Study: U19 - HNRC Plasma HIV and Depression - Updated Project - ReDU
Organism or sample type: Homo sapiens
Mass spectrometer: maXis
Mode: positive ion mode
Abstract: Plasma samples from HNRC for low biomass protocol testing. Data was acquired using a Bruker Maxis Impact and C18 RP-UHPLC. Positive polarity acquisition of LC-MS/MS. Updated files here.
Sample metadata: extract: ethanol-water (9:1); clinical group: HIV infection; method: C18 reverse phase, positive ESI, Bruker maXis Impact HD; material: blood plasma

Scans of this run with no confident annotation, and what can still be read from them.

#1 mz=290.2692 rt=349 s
strong (>30%): 242.2472 [C15H32NO+ loss of CH4O2] 290.2690 [C16H36NO3+ (precursor)]
medium (5-30%): 88.0768 243.2495 118.0863 [C5H12NO2+ loss of C11H24O] 74.0596 [C3H8NO+] 272.2583 [C16H34NO2+ loss of H2O]
weak (<5%): 95.0852 [C7H11+ loss of C9H25NO3] 244.2583
Annotation: Tentative composition C16H36NO3+.
Chance of each structure for C16H36NO3 [M]+: dodecyl-hydroxy-bis(2-hydroxyethyl)azanium, CCCCCCCCCCCC[N+](O)(CCO)CCO 43%; none of these 57%

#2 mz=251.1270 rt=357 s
strong (>30%): 209.1166 [C12H17O3+ loss of C2H2O] 153.0546 [C8H9O3+ loss of C6H10O] 135.0439 [C8H7O2+ loss of C6H12O2]
medium (5-30%): 139.0396 [C7H7O3+ loss of C7H12O] 210.1199 154.0571 136.0477
weak (<5%): 121.0283 [C7H5O2+ loss of C7H14O2]
Annotation: Likely formula C14H18O4 ([M+H]+, ion C14H19O4+).

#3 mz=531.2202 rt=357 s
strong (>30%): 531.2205 [C26H36NaO10+ (precursor)] 355.1882 [C20H28NaO4+ loss of C6H8O6] 309.1830 [C19H26NaO2+]
medium (5-30%): 356.1922 485.2146 [C25H34NaO8+ loss of CH2O2] 310.1885
weak (<5%): 199.0235 [C8H7O6+]
Annotation: Likely formula C26H36O10 ([M+Na]+, ion C26H36NaO10+).

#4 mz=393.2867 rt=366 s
strong (>30%): 376.2597 [C21H34N3O3+ loss of NH3]
medium (5-30%): 377.2624 302.1856 292.2014 [C16H26N3O2+ loss of C5H11NO] 293.1873 209.1282 [C11H17N2O2+ loss of C10H20N2O]
Annotation: Tentatively CC(C)(C)C(=O)Nc1cc(NC(=O)C(C)(C)C)cc(NC(=O)C(C)(C)C)c1 (C21H33N3O3, [M+NH4]+). Class: Benzene and substituted derivatives.
Chance of each structure for C21H33N3O3 [M+NH4]+: CC(C)(C)C(=O)Nc1cc(NC(=O)C(C)(C)C)cc(NC(=O)C(C)(C)C)c1 67%; N-[3,5-bis(2-methylbutanoylamino)phenyl]-2-methylbutanamide, CCC(C)C(=O)Nc1cc(NC(=O)C(C)CC)cc(NC(=O)C(C)CC)c1 5%; none of these 28%

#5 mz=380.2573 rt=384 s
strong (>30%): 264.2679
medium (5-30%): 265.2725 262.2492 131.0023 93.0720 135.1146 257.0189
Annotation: Tentative composition C18H39NO5P+. This scan alone may not settle the call.

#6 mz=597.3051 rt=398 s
strong (>30%): 337.2738 [C21H37O3+]
medium (5-30%): 338.2781 155.0084 98.9843 [H4O4P+]
weak (<5%): 263.2375 [C18H31O+]
Annotation: A weak lead: LPI 18:2, C27H49O12P, [M+H]+.

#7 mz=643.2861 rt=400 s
strong (>30%): 643.2849 [C29H49NaO12P+ (precursor)] 283.0182 [C6H13NaO9P+] 463.2229 [C23H37NaO6P+ loss of C6H12O6]
medium (5-30%): 265.0091 [C6H11NaO8P+] 481.2314 [C23H39NaO7P+ loss of C6H10O5] 361.2710 [C21H38NaO3+] 401.2661 464.2309 [C23H38NaO6P+•] 385.2703 176.9923 [C3H7NaO5P+] 284.0236 402.2688 357.0567 482.2364 203.0531 [C6H12NaO6+] 337.2829
weak (<5%): 195.0025 [C3H9NaO6P+] 625.2684 497.1967 120.9651 119.0835 383.2532 556.2998 386.2808 133.1013 [C10H13+] 286.9888 91.0534 [C7H7+] 206.0996
Annotation: A weak lead: LPI 20:4, C29H49O12P, [M+Na]+.

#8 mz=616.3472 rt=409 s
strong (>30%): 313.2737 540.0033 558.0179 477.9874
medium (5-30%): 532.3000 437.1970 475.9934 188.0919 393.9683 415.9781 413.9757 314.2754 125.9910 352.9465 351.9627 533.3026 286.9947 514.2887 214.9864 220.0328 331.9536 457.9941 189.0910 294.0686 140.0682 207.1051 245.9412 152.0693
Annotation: Likely formula C27H54NO12P ([M+H]+, ion C27H55NO12P+). Much of the strong signal is not assigned to this ion.

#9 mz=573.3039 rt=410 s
strong (>30%): 313.2741 [C19H37O3+]
medium (5-30%): 314.2774 155.0109 [C3H8O5P+]
weak (<5%): 98.9842 [H4O4P+]
Annotation: Probably LPI 16:0, C25H49O12P, as [M+H]+.

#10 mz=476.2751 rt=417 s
strong (>30%): 433.2338 [C19H39NaO7P+ loss of C2H5N] 313.2721 [C19H37O3+ loss of C2H7NNaO4P] 434.2312
medium (5-30%): 195.0029 [C3H9NaO6P+] 314.2729 415.2226 [C19H37NaO6P+ loss of C2H7NO] 369.1353 120.9654 435.2413 387.1556 337.2789 164.0090 [C2H8NNaO4P+] 304.1832 358.1406
weak (<5%): 357.1692
Annotation: A weak lead: LPE 16:0, C21H44NO7P, [M+Na]+.

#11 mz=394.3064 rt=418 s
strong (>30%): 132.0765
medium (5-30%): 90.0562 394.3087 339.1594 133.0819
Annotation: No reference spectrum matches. Tentative formulas, best first: C22H40N3O3+ (score 0.17, explains 43%).

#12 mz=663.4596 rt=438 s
strong (>30%): 343.2244 [C20H32NaO3+]
medium (5-30%): 344.2282 325.2130 [C20H30NaO2+] 317.2091 [C18H30NaO3+] 341.2075 [C20H30NaO3+]
weak (<5%): 367.2229 [C22H32NaO3+]
Annotation: Tentative composition C40H64NaO6+. This scan alone may not settle the call.

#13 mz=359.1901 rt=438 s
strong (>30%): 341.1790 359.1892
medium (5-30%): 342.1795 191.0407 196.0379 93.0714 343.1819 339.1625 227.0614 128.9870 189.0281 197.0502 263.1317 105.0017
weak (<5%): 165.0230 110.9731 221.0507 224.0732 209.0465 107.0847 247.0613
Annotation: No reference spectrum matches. Tentative formulas, best first: C19H27N4OS+ (score 0.10, explains 46%). Losses from the precursor: H2O to 341.1790.

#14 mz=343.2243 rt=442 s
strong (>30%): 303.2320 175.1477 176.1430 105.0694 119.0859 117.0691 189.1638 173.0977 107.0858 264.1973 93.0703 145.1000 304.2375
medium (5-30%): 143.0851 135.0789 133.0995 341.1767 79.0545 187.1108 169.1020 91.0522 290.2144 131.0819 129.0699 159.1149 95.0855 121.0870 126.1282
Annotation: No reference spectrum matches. Formula: undetermined. Fragments with one fitting formula: 143.0851 C11H11+, 129.0699 C10H9+, 126.1282 C8H16N+, 119.0859 C9H11+, 117.0691 C9H9+, 107.0858 C8H11+, 105.0694 C8H9+, 95.0855 C7H11+, 93.0703 C7H9+, 79.0545 C6H7+.

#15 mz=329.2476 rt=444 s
strong (>30%): 131.0851 [C10H11+ loss of C12H22O2] 329.2475 [C22H33O2+ (precursor)] 133.1009 [C10H13+ loss of C12H20O2] 159.1160 [C12H15+ loss of C10H18O2] 145.1006 [C11H13+ loss of C11H20O2] 143.0862 [C11H11+ loss of C11H22O2] 117.0688 [C9H9+] 119.0854 [C9H11+] 105.0692 [C8H9+] 171.1187 93.0707 [C7H9+] 91.0544 [C7H7+]
medium (5-30%): 173.1324 [C13H17+ loss of C9H16O2] 107.0858 [C8H11+] 185.1330 [C14H17+ loss of C8H16O2] 157.1005 [C12H13+ loss of C10H20O2] 121.1008 [C9H13+] 147.1172 [C11H15+ loss of C11H18O2] 129.0707 [C10H9+] 187.1486 [C14H19+ loss of C8H14O2] 327.2328 161.1330 [C12H17+ loss of C10H16O2] 201.1639 [C15H21+ loss of C7H12O2] 160.1200 135.1154 183.1185 95.0857 [C7H11+] 109.1012 [C8H13+]
Annotation: Tentative composition C22H33O2+. This scan alone may not settle the call.

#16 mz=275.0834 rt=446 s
strong (>30%): 138.9944 [C7H4ClO+ loss of C9H12O] 121.0284 [C7H5O2+ loss of C9H11Cl]
medium (5-30%): 140.9914 233.0361 [C13H10ClO2+ loss of C3H6] 235.0329 139.9974
weak (<5%): 234.0398
Annotation: Tentatively (4-chlorophenyl)-(4-propan-2-yloxyphenyl)methanone, CC(C)Oc1ccc(C(=O)c2ccc(Cl)cc2)cc1 (C16H15ClO2, [M+H]+). Class: Benzene and substituted derivatives.
Chance of each structure for C16H15ClO2 [M+H]+: (4-chlorophenyl)-(4-propan-2-yloxyphenyl)methanone, CC(C)Oc1ccc(C(=O)c2ccc(Cl)cc2)cc1 55%; (3-chlorophenyl)-(4-propan-2-yloxyphenyl)methanone, CC(C)Oc1ccc(C(=O)c2cccc(Cl)c2)cc1 15%; (2-chlorophenyl)-(4-propan-2-yloxyphenyl)methanone, CC(C)Oc1ccc(C(=O)c2ccccc2Cl)cc1 12%; none of these 18%

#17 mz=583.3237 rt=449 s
strong (>30%): 155.0104 [C3H8O5P+] 341.3051 [C21H41O3+]
medium (5-30%): 98.9841 [H4O4P+] 267.2660 342.3104 95.0851 [C7H11+] 156.0122 518.3787 240.1231 317.0609 564.3933
weak (<5%): 421.2703 [C21H42O6P+ loss of C6H10O5] 546.3710 109.0980
Annotation: Probably LPI 18:0, C27H53O12P, as [M+H-H2O]+.

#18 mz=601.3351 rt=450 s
strong (>30%): 341.3050 [C21H41O3+]
medium (5-30%): 342.3081 155.0105 [C3H8O5P+]
Annotation: Probably LPI 18:0, C27H53O12P, as [M+H]+.

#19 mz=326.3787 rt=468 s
strong (>30%): 326.3785 [C22H48N+ (precursor)]
medium (5-30%): 186.2216 [C12H28N+ loss of C10H20]
weak (<5%): 187.2252 184.2041 77.0057
Annotation: [M]+ of C22H48N; a weak lead is Didecyl-dimethylammonium, CCCCCCCCCC[N+](C)(C)CCCCCCCCCC or something close to it. Class: Organonitrogen compounds. This scan alone may not settle the call.
Chance of each structure for C22H48N [M]+: Didecyl-dimethylammonium, CCCCCCCCCC[N+](C)(C)CCCCCCCCCC 58%; decyl-dimethyl-(8-methylnonyl)azanium, CCCCCCCCCC[N+](C)(C)CCCCCCCC(C)C 4%; none of these 38%
